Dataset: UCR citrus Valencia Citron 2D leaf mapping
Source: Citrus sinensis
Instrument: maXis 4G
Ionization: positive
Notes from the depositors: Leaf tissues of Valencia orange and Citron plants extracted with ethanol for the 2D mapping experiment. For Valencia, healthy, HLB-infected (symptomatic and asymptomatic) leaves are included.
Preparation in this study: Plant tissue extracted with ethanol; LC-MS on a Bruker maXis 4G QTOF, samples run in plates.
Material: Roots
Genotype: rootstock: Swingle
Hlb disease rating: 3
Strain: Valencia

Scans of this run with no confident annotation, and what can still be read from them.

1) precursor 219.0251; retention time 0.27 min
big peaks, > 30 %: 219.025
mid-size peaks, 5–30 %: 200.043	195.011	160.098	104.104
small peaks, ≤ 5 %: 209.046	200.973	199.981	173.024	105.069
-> Formula: undetermined. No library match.

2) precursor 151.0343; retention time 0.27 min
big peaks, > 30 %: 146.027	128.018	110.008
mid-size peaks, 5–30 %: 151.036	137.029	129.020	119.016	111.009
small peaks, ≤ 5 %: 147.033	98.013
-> Reads as magnesium adduct ion (MgC5H7N2O2+).

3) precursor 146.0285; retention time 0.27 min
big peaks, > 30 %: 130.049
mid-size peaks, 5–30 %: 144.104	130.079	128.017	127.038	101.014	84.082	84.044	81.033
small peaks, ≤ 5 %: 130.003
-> Low-mass fragments fit 84.044 C4H6NO+. Often a marker: 84.044 (glutamate or glutamine fragment); isomers are possible. Formula: undetermined. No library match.

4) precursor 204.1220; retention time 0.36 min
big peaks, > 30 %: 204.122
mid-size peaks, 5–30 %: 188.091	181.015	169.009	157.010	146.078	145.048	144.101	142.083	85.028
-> Composition C9H18NO4+; not identified further. This scan alone may not settle the call.

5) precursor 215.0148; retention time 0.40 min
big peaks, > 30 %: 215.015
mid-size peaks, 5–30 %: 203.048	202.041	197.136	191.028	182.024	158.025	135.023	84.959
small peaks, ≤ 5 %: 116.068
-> Best ion formula, uncertain: C6H8NaO7+. Another ion of the same compound would help confirm this.

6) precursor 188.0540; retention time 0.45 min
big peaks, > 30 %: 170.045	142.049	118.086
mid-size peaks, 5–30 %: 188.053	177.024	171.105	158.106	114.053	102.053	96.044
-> Composition C7H10NO5+; not identified further. This scan alone may not settle the call.
Assigned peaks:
- m/z 96.044 C5H6NO+
- m/z 102.053 C4H8NO2+
- m/z 114.053 C5H8NO2+
- m/z 142.049 C6H8NO3+
- m/z 170.045 C7H8NO4+
- m/z 188.053 precursor

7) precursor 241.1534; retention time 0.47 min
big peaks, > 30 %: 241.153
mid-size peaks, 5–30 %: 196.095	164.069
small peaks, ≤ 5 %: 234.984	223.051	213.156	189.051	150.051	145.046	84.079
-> Composition C12H21N2O3+; not identified further. This scan alone may not settle the call.

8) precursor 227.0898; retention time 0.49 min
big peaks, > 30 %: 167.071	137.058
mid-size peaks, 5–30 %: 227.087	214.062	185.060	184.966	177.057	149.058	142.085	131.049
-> Composition C11H15O5+; not identified further. This scan alone may not settle the call.

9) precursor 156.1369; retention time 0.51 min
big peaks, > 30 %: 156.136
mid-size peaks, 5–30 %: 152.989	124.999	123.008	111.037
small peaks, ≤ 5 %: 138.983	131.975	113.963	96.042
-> Best ion formula, uncertain: C9H18NO+. This scan alone may not settle the call.

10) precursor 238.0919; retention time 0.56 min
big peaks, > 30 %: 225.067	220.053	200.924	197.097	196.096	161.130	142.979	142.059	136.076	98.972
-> Best ion formula, uncertain: C8H16NO7+. This scan alone may not settle the call. Some main peaks are unassigned, so the spectrum may be mixed.

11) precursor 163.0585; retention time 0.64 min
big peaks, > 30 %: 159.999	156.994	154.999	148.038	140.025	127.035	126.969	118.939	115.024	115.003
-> Best ion formula, uncertain: C6H11O5+. This scan alone may not settle the call.

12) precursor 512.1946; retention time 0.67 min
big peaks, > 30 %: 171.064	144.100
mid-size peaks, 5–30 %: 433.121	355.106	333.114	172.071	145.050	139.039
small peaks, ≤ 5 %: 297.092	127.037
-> Composition C20H34NO14+; not identified further. This scan alone may not settle the call.
Assigned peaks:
- m/z 139.039 C7H7O3+
- m/z 145.050 C6H9O4+
- m/z 171.064 C8H11O4+
- m/z 333.114 C14H21O9+

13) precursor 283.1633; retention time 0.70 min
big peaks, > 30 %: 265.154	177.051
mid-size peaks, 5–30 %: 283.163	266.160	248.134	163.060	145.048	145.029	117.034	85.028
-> Likely formula C14H22N2O4 ([M+H]+, ion C14H23N2O4+). This scan alone may not settle the call.
Assigned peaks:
- m/z 85.028 C4H5O2+
- m/z 117.034 C8H5O+
- m/z 145.029 C9H5O2+
- m/z 145.048 C6H9O4+
- m/z 265.154 C14H21N2O3+
- m/z 283.163 precursor
Structure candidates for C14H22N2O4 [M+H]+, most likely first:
- COc1cc(C(O)CC(=O)NCCCCN)ccc1O (in silico) 0.15
- none of these 0.85

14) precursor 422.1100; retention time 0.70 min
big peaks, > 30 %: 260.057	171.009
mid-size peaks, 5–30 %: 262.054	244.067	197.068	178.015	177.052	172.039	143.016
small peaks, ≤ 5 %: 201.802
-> Likely formula C16H23NO10S ([M+H]+, ion C16H24NO10S+).
Assigned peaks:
- m/z 143.016 C6H7O2S+
- m/z 171.009 C7H7O3S+
- m/z 172.039 C10H6NO2+
- m/z 178.015 C5H8NO4S+
- m/z 260.057 C10H14NO5S+
- m/z 262.054 C9H12NO8+

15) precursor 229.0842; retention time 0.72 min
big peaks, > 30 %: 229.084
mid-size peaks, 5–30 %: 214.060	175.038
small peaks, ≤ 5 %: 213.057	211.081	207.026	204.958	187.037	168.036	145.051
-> Composition C14H13O3+; not identified further. This scan alone may not settle the call.

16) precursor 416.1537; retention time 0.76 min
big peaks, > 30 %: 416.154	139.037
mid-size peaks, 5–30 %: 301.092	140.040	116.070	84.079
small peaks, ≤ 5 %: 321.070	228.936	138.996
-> Likely formula C18H25NO10 ([M+H]+, ion C18H26NO10+). Likely class: Carboxylic acids and derivatives.
Assigned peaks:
- m/z 84.079 C5H10N+
- m/z 116.070 C5H10NO2+
- m/z 139.037 C7H7O3+
- m/z 416.154 precursor

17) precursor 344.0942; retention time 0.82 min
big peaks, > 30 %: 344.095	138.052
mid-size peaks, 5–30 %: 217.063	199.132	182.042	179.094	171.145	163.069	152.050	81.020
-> Precursor loses C6H10O5 to 182.042. Formula: undetermined. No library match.

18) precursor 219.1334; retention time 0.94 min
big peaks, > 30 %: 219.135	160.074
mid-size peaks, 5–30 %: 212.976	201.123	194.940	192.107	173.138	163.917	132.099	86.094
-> Precursor loses H2O to 201.123. Low-mass fragments fit 86.094 C5H12N+. Often a marker: 86.094 (leucine or isoleucine immonium); isomers are possible. Formula: undetermined. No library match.

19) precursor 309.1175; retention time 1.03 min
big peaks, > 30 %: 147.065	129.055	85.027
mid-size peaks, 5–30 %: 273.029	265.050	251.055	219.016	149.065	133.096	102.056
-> Best ion formula, uncertain: C12H21O9+.

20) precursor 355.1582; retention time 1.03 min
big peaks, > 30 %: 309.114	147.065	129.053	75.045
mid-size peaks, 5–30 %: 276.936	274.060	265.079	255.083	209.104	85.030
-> Likely formula C14H26O10 ([M+H]+, ion C14H27O10+). Likely class: Organooxygen compounds. This scan alone may not settle the call.
Assigned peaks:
- m/z 75.045 C3H7O2+
- m/z 129.053 C6H9O3+
- m/z 147.065 C6H11O4+
- m/z 255.083 C12H15O6+
- m/z 309.114 C12H21O9+
Structure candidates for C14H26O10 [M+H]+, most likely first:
- Ethyl rutinoside, CCOC1OC(COC2OC(C)C(O)C(O)C2O)C(O)C(O)C1O 0.13
- CCOC1OC(CO)C(OC2OC(C)C(O)C(O)C2O)C(O)C1O (in silico) 0.06
- none of these 0.81

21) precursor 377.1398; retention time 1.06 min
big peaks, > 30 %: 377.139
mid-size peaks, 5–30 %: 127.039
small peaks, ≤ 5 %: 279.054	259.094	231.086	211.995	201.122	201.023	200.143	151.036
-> Likely formula C14H26O10 ([M+Na]+, ion C14H26NaO10+). Likely class: Organooxygen compounds. Another ion of the same compound would help confirm this.
Assigned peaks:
- m/z 127.039 C6H7O3+
- m/z 151.036 C6H8NaO3+
- m/z 201.023 C4H9O9+
- m/z 231.086 C10H15O6+
- m/z 377.139 precursor

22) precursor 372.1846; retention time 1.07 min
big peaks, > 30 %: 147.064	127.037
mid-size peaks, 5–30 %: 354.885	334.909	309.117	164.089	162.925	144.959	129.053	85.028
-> Composition C14H30NO10+; not identified further. This scan alone may not settle the call.

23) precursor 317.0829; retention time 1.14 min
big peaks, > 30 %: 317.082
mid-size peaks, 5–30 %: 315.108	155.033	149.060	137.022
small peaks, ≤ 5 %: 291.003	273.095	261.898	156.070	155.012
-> Likely formula C11H18O9 ([M+Na]+, ion C11H18NaO9+). Another ion of the same compound would help confirm this.
Assigned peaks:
- m/z 137.022 C7H5O3+
- m/z 149.060 C9H9O2+
- m/z 155.033 C7H7O4+
- m/z 273.095 C10H18NaO7+
- m/z 317.082 precursor

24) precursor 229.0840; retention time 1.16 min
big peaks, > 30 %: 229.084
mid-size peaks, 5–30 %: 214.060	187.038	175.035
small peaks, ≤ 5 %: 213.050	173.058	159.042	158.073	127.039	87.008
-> Likely formula C14H12O3 ([M+H]+, ion C14H13O3+). This scan alone may not settle the call.
Assigned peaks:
- m/z 87.008 C3H3O3+
- m/z 127.039 C6H7O3+
- m/z 159.042 C10H7O2+
- m/z 173.058 C11H9O2+
- m/z 187.038 C11H7O3+
- m/z 229.084 precursor
Structure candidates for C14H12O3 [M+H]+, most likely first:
- Seselin, CC1(C)C=Cc2c(ccc3ccc(=O)oc23)O1 0.14
- Xanthyletin, CC1(C)C=Cc2cc3ccc(=O)oc3cc2O1 0.08
- none of these 0.78

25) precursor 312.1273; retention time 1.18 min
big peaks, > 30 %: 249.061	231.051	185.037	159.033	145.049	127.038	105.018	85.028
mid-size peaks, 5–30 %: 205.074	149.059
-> Likely formula C11H18O9 ([M+NH4]+, ion C11H22NO9+). This scan alone may not settle the call.
Assigned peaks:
- m/z 85.028 C4H5O2+
- m/z 105.018 C3H5O4+
- m/z 127.038 C6H7O3+
- m/z 145.049 C6H9O4+
- m/z 149.059 C9H9O2+
- m/z 249.061 C9H13O8+
Structure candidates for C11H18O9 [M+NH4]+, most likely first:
- CCOC1OC(COC(=O)CC(=O)O)C(O)C(O)C1O (in silico) 0.14
- none of these 0.86

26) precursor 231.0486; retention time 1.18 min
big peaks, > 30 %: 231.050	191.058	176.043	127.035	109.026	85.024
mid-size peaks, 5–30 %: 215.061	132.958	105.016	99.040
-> Best ion formula, uncertain: C9H11O7+. This scan alone may not settle the call.

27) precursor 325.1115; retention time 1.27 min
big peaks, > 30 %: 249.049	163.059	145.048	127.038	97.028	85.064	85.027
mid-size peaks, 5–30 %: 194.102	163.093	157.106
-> Best ion formula, uncertain: C12H21O10+.

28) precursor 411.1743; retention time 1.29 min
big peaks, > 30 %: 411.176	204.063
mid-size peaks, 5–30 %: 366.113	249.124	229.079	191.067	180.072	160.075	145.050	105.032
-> Precursor loses C2H7N to 366.113. Formula: undetermined. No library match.

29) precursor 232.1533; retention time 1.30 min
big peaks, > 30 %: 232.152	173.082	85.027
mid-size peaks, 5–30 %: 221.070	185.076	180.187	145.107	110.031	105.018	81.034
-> Best ion formula, uncertain: C11H22NO4+.

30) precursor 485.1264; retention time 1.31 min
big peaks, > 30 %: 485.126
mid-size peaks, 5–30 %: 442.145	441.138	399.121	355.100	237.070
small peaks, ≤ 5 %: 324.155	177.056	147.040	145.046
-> Best ion formula, uncertain: C19H26NaO13+.
Assigned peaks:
- m/z 145.046 C4H10NaO4+
- m/z 147.040 C7H8NaO2+
- m/z 399.121 C16H24NaO10+
- m/z 441.138 C18H26NaO11+
- m/z 485.126 precursor

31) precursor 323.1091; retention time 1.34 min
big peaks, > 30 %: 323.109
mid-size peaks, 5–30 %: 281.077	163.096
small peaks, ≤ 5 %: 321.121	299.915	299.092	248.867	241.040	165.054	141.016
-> Formula: undetermined. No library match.

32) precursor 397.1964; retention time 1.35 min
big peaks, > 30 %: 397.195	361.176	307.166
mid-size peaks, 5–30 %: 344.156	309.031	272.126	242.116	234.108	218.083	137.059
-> Formula: undetermined. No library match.

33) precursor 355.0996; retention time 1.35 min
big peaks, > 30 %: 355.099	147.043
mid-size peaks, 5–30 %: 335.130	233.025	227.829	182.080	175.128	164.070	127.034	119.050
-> Formula: undetermined. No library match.

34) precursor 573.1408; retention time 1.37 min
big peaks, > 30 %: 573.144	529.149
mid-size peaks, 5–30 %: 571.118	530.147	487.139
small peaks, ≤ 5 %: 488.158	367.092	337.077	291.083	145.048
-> Precursor loses CO2 to 529.149, C3H2O3 to 487.139. Formula: undetermined. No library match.
